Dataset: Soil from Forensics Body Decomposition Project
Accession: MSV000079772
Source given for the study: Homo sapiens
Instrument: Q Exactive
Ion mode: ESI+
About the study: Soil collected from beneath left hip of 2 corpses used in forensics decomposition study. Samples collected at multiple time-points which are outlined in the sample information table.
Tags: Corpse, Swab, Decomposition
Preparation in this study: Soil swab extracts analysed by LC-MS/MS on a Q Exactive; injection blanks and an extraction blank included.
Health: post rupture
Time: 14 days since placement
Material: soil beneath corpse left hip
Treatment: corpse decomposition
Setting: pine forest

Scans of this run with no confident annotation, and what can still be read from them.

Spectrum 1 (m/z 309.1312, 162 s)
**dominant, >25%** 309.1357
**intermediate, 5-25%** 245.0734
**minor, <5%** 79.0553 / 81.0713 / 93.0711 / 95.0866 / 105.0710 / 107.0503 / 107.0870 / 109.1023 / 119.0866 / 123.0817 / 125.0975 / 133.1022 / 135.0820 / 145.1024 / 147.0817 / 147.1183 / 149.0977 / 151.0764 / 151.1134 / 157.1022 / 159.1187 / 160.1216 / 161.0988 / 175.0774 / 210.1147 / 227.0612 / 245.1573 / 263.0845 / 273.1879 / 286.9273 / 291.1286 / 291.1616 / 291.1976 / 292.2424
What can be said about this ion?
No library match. No formula scored well. Small ions: 157.1022 C12H13+, 151.0764 C9H11O2+, 145.1024 C11H13+, 123.0817 C8H11O+, 119.0866 C9H11+, 109.1023 C8H13+, 107.0503 C7H7O+, 105.0710 C8H9+, 95.0866 C7H11+, 93.0711 C7H9+, 79.0553 C6H7+.

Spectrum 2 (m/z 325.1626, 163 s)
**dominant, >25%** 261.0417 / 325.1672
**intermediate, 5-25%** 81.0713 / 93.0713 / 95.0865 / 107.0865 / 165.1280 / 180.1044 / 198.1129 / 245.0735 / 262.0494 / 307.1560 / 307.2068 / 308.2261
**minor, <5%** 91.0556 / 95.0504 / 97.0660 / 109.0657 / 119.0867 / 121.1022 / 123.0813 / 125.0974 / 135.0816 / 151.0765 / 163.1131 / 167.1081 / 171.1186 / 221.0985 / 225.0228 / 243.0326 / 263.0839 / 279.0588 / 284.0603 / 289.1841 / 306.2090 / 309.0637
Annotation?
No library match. No formula scored well. Small ions: 107.0865 C8H11+, 95.0865 C7H11+.

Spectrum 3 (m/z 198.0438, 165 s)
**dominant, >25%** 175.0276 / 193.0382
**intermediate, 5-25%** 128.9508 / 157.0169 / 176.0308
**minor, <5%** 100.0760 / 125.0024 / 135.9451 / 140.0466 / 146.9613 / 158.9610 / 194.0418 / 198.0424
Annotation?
Reads as metal adduct ion.

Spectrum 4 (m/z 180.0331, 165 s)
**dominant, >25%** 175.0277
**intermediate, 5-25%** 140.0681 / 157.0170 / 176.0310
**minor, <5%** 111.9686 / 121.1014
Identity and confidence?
Probably not a sample metabolite as such: calcium adduct ion, CaC7H10NO2+.

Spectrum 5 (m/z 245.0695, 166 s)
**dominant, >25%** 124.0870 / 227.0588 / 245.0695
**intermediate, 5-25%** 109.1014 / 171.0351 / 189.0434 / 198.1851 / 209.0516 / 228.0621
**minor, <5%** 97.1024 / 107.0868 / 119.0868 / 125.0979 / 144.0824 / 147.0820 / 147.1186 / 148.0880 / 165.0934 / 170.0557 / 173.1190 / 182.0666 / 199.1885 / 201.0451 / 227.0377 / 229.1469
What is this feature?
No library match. Formula candidates: C8H13N4O3S+ (score 0.43, explains 57%). Precursor loses H2O to 227.0588. Small ions: 109.1014 C8H13+.

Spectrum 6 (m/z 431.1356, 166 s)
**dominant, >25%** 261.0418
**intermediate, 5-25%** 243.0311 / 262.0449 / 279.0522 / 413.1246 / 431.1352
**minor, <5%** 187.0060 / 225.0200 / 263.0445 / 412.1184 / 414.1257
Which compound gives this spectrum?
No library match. Formula candidates: C23H19N4O5+ (score 0.53, explains 86%). Precursor loses H2O to 413.1246.

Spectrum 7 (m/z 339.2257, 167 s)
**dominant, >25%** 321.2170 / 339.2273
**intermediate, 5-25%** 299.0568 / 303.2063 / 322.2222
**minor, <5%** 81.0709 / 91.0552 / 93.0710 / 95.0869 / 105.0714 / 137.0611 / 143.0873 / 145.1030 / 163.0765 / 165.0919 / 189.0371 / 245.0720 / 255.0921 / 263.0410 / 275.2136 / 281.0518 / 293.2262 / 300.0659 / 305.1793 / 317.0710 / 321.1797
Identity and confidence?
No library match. Formula candidates: C18H31N2O4+ (score 0.65, explains 42%). Top candidate: [M+H]+ of C18H30N2O4. Assuming C18H31N2O4+: peaks explained: 321.2170 C18H29N2O3+, 303.2063 C18H27N2O2+, 275.2136 C17H27N2O+. Precursor loses H2O to 321.2170, 2 H2O to 303.2063.

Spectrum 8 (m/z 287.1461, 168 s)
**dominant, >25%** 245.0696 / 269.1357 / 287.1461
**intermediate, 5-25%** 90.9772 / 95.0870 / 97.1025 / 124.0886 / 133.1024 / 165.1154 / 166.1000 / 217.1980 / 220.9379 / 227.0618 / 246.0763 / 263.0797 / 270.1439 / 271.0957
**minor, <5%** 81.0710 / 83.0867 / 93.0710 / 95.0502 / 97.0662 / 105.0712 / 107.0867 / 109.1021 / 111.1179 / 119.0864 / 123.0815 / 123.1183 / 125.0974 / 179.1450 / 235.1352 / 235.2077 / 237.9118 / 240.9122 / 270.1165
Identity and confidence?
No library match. No formula scored well. Precursor loses H2O to 269.1357. Small ions: 125.0974 C8H13O+, 123.0815 C8H11O+, 119.0864 C9H11+, 111.1179 C8H15+, 109.1021 C8H13+, 107.0867 C8H11+, 95.0502 C6H7O+, 93.0710 C7H9+, 83.0867 C6H11+, 81.0710 C6H9+.

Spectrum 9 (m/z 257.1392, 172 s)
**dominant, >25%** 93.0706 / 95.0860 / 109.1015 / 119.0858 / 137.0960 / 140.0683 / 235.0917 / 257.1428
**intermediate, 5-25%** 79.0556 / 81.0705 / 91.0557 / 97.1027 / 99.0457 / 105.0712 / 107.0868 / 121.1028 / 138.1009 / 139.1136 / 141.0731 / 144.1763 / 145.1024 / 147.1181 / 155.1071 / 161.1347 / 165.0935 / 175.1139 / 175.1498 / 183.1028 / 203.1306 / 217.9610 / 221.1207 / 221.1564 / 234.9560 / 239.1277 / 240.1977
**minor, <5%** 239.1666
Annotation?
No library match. No formula scored well. Precursor loses C6H10O5 to 95.0860. Small ions: 147.1181 C11H15+, 119.0858 C9H11+, 109.1015 C8H13+, 107.0868 C8H11+, 95.0860 C7H11+, 93.0706 C7H9+, 81.0705 C6H9+.

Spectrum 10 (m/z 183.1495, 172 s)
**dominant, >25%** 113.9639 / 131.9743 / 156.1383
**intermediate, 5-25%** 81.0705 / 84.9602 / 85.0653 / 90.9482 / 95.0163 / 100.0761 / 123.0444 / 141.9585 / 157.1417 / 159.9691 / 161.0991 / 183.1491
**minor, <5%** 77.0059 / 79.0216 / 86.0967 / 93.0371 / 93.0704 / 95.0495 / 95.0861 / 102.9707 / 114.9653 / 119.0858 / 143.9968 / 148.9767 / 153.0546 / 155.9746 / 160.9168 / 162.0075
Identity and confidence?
Composition C10H19N2O+; not identified further. This scan alone may not settle the call. Much of the strong signal is not assigned to this ion.

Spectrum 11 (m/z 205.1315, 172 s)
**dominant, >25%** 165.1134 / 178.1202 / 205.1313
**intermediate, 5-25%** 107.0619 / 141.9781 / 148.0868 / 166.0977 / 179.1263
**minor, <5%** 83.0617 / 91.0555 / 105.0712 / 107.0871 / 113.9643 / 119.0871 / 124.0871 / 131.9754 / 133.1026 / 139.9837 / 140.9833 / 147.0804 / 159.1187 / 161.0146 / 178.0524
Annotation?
Likely formula C10H18N2O ([M+Na]+, ion C10H18N2NaO+). Another ion of the same compound would help confirm this.
Peak assignments: 178.1202: C9H17NNaO+ (loss of HCN); 205.1313: precursor

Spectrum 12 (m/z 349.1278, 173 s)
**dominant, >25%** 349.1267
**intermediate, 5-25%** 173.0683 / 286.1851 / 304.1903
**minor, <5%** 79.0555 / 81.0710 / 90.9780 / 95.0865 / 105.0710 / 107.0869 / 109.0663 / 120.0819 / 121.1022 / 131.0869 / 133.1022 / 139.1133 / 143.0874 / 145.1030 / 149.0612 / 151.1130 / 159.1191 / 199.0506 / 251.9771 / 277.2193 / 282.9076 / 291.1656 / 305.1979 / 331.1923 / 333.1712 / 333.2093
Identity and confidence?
Tentative composition C18H21O7+. The call may need more than this one scan.

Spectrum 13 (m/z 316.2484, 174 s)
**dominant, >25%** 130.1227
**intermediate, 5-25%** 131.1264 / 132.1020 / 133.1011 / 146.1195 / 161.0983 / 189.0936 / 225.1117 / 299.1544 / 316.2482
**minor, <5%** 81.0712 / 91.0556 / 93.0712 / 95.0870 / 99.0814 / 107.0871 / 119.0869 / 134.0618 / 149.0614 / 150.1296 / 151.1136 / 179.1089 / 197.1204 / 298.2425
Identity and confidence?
Tentative composition C17H34NO4+. The call may need more than this one scan.

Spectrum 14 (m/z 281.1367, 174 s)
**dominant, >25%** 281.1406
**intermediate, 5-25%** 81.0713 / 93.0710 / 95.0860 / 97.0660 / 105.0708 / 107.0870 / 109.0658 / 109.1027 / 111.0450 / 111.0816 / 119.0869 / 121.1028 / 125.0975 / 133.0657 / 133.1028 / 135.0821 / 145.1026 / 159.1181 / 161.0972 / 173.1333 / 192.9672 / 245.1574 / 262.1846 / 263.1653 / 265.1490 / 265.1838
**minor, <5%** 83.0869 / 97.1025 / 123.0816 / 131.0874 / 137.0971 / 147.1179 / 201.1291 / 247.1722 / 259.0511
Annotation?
Tentative composition C15H21O5+. This scan alone may not settle the call.

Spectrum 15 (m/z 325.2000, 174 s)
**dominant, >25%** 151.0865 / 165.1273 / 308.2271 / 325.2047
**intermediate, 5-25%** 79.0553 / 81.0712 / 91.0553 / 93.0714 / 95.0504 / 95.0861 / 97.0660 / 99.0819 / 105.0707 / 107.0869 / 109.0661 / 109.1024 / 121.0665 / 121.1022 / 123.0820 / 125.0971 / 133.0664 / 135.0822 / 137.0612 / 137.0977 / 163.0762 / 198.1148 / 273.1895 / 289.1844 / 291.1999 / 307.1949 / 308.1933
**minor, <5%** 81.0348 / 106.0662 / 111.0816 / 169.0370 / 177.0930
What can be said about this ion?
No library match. No formula scored well. Small ions: 125.0971 C8H13O+, 109.1024 C8H13+, 105.0707 C8H9+, 97.0660 C6H9O+, 95.0861 C7H11+, 91.0553 C7H7+, 79.0553 C6H7+.
